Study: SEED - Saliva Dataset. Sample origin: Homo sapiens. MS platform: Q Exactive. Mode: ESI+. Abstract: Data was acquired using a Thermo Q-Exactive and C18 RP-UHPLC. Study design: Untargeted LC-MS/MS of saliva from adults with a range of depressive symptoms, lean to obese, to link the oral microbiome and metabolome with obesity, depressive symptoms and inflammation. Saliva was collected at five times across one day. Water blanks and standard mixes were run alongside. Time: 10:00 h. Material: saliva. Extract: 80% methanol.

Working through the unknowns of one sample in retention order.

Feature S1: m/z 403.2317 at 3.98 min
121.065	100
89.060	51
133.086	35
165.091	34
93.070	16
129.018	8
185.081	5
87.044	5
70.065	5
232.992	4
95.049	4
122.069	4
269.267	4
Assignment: Likely OCCOCCOCCOCCOCCOCCOCCOc1ccccc1 (C20H34O8, [M+H]+). Likely class: Phenol ethers.
Fragment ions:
- 87.044 C4H7O2+
- 89.060 C4H9O2+ (*CCOCCO)
- 93.070 C7H9+
- 95.049 C6H7O+ (*Oc1ccccc1)
- 121.065 C8H9O+ (*CCOc1ccccc1)
- 129.018 C5H5O4+
- 133.086 C6H13O3+ (*CCOCCOCCO)
- 165.091 C10H13O2+ (*CCOCCOc1ccccc1)
- 185.081 C9H13O4+
Candidates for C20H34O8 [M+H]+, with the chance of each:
- OCCOCCOCCOCCOCCOCCOCCOc1ccccc1 0.71
- none of these 0.29

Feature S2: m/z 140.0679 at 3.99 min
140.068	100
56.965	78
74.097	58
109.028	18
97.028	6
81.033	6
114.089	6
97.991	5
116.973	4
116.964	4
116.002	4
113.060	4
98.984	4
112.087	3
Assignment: Tentative composition C5H11NNaO2+. This spectrum alone may not be enough to confirm it. Some main peaks are unassigned, so the spectrum may be mixed.

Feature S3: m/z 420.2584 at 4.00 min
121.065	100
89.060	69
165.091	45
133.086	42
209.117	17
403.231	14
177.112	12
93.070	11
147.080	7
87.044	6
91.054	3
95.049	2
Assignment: Likely OCCOCCOCCOCCOCCOCCOCCOc1ccccc1 (C20H34O8, [M+NH4]+).
Fragment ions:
- 87.044 C4H7O2+
- 89.060 C4H9O2+ (*CCOCCO)
- 93.070 C7H9+
- 121.065 C8H9O+ (*CCOc1ccccc1)
- 133.086 C6H13O3+ (*CCOCCOCCO)
- 147.080 C10H11O+
- 165.091 C10H13O2+ (*CCOCCOc1ccccc1)
- 177.112 C8H17O4+ (*CCOCCOCCOCCO)
- 209.117 C12H17O3+ (*CCOCCOCCOc1ccccc1)
- 403.231 C20H35O8+ (NH3 lost)
Candidates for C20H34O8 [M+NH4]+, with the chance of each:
- OCCOCCOCCOCCOCCOCCOCCOc1ccccc1 0.78
- none of these 0.22

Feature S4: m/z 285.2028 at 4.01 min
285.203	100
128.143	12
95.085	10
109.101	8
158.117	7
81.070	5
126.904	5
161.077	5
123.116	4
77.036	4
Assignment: Likely formula C14H30O4 ([M+Na]+, ion C14H30NaO4+). Another ion of the same compound would help confirm this.
Fragment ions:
- 81.070 C6H9+
- 95.085 C7H11+ (C7H19NaO4 lost)
- 109.101 C8H13+ (C6H17NaO4 lost)
- 123.116 C9H15+ (C5H15NaO4 lost)
- 285.203 C14H30NaO4+ precursor

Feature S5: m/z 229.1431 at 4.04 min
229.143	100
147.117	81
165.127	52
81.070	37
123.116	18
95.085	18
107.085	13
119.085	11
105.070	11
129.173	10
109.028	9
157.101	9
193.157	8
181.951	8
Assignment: A weak lead: FA 12:2;O2, C12H20O4, [M+H]+. A better scan would help confirm this.
Fragment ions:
- 81.070 C6H9+ (C6H12O4 lost)
- 95.085 C7H11+ (C5H10O4 lost)
- 105.070 C8H9+ (C4H12O4 lost)
- 107.085 C8H11+ (C4H10O4 lost)
- 109.028 C6H5O2+ (C6H16O2 lost)
- 119.085 C9H11+ (C3H10O4 lost)
- 123.116 C9H15+ (C3H6O4 lost)
- 147.117 C11H15+ (CH6O4 lost)
- 157.101 C12H13+ (H8O4 lost)
- 165.127 C11H17O+ (CH2O2 + H2O lost)
- 229.143 C12H21O4+ precursor

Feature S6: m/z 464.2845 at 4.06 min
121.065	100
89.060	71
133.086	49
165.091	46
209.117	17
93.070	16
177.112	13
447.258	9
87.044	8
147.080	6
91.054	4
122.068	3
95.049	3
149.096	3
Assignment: [M+NH4]+ of C22H38O9; best candidate, uncertain: OCCOCCOCCOCCOCCOCCOCCOCCOc1ccccc1.
Fragment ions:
- 87.044 C4H7O2+
- 89.060 C4H9O2+
- 93.070 C7H9+
- 121.065 C8H9O+
- 133.086 C6H13O3+
- 147.080 C10H11O+
- 165.091 C10H13O2+
- 177.112 C8H17O4+
- 209.117 C12H17O3+
- 447.258 C22H39O9+ (NH3 lost)
Candidates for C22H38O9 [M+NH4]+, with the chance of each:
- OCCOCCOCCOCCOCCOCCOCCOCCOc1ccccc1 0.68
- none of these 0.32

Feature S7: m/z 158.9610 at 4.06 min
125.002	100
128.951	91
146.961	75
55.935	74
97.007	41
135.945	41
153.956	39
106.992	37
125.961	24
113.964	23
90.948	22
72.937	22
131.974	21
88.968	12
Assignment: Likely inorganic or metal-containing ion.

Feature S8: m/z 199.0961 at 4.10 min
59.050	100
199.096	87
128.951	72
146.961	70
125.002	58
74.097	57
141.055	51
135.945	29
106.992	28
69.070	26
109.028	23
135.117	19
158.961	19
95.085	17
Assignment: Composition C10H15O4+; not identified further. A better scan would help confirm this.
